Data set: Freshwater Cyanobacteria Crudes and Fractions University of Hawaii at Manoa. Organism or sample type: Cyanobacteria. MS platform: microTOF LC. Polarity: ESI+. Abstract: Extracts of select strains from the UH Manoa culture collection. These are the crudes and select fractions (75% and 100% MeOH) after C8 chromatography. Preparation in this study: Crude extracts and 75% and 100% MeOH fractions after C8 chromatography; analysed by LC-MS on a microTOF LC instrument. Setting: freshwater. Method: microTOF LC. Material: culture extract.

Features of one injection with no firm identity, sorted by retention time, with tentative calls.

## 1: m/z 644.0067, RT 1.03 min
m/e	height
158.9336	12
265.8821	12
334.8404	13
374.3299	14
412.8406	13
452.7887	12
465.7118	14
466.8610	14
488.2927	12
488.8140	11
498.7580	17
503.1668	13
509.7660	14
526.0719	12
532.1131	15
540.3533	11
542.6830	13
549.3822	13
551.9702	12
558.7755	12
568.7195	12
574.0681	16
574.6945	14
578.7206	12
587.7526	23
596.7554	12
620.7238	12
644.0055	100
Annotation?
Reads as inorganic or metal-containing ion. (p = 0.65)

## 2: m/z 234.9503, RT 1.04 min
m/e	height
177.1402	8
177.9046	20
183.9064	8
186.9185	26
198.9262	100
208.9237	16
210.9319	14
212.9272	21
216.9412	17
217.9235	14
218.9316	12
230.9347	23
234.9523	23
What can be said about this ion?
Reads as inorganic or metal-containing ion. (p = 0.65)

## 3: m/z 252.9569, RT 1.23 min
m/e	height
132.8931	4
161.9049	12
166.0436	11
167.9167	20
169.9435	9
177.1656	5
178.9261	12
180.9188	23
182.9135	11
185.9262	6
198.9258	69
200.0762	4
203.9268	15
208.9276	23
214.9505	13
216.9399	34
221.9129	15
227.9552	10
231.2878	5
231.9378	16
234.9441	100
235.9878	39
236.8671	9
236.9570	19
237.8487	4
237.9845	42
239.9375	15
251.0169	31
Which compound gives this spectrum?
Reads as inorganic or metal-containing ion. (p = 0.65)
